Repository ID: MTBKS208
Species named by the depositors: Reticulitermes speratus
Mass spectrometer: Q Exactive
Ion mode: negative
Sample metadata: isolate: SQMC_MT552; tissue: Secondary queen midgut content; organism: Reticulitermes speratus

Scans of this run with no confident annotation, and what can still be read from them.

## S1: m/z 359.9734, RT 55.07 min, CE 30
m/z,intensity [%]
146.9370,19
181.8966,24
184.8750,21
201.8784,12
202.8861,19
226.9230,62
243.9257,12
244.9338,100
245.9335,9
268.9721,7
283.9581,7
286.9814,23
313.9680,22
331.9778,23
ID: Likely inorganic or metal-containing ion.

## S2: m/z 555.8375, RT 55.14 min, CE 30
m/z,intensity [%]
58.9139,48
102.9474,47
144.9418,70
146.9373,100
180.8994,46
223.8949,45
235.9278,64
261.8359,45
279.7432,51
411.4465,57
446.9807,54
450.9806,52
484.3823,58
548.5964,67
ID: Likely inorganic or metal-containing ion.

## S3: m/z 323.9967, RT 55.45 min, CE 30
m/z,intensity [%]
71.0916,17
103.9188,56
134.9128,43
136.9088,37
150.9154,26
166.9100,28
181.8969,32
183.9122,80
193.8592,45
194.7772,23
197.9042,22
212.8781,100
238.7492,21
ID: Likely inorganic or metal-containing ion.

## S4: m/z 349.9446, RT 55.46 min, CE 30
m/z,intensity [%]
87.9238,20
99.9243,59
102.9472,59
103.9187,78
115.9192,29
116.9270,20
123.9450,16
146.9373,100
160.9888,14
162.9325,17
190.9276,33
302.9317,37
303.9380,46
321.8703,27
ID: Likely inorganic or metal-containing ion.

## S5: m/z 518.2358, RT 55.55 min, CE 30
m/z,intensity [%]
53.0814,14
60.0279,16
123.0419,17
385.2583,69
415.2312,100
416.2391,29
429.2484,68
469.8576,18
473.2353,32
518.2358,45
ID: Formula candidates: C22H36N3O11- (score 0.13, explains 67%).

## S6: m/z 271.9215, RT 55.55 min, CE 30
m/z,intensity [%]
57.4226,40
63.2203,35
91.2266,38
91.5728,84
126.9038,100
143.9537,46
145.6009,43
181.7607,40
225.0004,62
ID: Likely inorganic or metal-containing ion. This scan alone may not settle the call.

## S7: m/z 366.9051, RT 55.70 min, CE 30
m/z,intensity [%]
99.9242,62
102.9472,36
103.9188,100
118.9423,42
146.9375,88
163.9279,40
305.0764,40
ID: Likely inorganic or metal-containing ion.

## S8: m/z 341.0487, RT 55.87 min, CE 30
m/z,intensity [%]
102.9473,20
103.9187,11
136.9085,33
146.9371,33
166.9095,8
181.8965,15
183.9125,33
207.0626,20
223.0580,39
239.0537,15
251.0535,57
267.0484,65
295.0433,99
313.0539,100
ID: Precursor loses CO to 313.0539, CH2O2 to 295.0433, C2H2O3 to 267.0484. Formula candidates: C10H17N2O7S2- (score 0.10, explains 51%).

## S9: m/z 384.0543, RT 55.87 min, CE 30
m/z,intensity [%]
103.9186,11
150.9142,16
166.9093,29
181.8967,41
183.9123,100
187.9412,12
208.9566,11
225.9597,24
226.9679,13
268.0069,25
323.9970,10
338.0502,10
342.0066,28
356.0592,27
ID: Likely inorganic or metal-containing ion.

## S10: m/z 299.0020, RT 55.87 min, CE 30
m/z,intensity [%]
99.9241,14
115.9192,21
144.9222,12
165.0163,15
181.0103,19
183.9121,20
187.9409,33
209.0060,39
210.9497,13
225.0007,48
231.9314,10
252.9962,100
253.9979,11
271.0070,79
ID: Precursor loses CO to 271.0070, CH2O2 to 252.9962.

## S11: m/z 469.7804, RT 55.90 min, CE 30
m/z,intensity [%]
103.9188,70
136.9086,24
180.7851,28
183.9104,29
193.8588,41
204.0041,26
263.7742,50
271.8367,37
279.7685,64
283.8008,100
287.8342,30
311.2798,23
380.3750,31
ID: Likely inorganic or metal-containing ion.

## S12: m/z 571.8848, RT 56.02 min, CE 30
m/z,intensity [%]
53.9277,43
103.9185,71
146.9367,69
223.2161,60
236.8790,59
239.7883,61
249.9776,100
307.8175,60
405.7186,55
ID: Likely inorganic or metal-containing ion.

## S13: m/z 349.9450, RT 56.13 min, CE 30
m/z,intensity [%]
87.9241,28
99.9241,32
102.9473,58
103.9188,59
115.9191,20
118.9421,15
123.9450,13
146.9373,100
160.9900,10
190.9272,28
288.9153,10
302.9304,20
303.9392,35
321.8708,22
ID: Likely inorganic or metal-containing ion.

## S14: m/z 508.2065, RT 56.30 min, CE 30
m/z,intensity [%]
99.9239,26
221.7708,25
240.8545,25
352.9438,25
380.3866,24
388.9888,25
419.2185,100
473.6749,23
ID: Formula candidates: C20H35N3O10P- (score 0.27, explains 22%).

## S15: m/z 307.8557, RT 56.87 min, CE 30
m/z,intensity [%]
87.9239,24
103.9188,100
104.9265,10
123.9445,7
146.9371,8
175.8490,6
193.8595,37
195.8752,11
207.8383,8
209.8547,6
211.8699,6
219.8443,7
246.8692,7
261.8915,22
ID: Likely inorganic or metal-containing ion.

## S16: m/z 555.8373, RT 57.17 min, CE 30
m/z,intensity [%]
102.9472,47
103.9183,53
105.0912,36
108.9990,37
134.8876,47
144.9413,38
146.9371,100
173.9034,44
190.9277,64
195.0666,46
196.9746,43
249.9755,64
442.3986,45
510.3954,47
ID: Likely inorganic or metal-containing ion.

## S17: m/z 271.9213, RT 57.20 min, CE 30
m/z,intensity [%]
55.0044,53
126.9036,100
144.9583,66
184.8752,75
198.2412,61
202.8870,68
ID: Likely inorganic or metal-containing ion.

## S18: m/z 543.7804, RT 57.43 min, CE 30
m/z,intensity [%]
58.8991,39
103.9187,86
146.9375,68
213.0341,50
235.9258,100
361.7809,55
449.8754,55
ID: Likely inorganic or metal-containing ion.

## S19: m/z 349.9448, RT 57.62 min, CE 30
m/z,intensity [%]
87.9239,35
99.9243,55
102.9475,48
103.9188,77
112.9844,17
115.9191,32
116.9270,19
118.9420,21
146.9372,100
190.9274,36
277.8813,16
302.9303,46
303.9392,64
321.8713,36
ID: Likely inorganic or metal-containing ion.

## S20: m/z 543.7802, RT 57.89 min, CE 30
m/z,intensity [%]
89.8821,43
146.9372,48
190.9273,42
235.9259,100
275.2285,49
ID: Likely inorganic or metal-containing ion.

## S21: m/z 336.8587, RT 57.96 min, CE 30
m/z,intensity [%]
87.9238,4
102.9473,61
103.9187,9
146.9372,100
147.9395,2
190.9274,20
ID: Likely inorganic or metal-containing ion.

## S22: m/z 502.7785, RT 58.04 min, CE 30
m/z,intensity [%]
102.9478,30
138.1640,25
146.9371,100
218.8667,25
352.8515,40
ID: Likely inorganic or metal-containing ion.

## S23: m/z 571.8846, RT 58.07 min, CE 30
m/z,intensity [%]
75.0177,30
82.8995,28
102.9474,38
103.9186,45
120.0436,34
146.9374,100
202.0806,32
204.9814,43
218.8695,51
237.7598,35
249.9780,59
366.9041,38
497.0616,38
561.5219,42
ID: Likely inorganic or metal-containing ion.

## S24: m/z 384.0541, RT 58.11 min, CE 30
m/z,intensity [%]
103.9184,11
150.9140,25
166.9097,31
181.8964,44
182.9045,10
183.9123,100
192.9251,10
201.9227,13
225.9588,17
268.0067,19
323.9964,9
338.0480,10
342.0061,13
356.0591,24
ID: Likely inorganic or metal-containing ion.

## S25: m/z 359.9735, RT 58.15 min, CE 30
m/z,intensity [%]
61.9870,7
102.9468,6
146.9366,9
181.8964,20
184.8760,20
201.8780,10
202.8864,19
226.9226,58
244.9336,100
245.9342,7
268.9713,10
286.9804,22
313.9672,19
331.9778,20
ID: Likely inorganic or metal-containing ion.

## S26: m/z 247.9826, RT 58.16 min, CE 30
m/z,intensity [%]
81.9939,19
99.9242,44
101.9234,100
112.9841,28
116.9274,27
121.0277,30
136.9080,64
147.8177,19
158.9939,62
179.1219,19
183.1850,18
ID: Likely inorganic or metal-containing ion.

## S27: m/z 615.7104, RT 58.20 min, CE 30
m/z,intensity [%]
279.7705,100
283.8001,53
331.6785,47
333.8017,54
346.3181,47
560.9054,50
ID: Likely inorganic or metal-containing ion.

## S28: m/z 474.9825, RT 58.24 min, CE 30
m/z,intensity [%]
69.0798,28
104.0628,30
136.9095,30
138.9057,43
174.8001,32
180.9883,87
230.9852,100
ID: Likely inorganic or metal-containing ion.

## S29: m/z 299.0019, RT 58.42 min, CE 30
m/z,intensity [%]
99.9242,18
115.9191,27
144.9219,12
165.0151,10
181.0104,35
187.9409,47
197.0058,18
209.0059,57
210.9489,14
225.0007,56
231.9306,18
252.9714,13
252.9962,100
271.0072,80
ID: Precursor loses CO to 271.0072, CH2O2 to 252.9962.
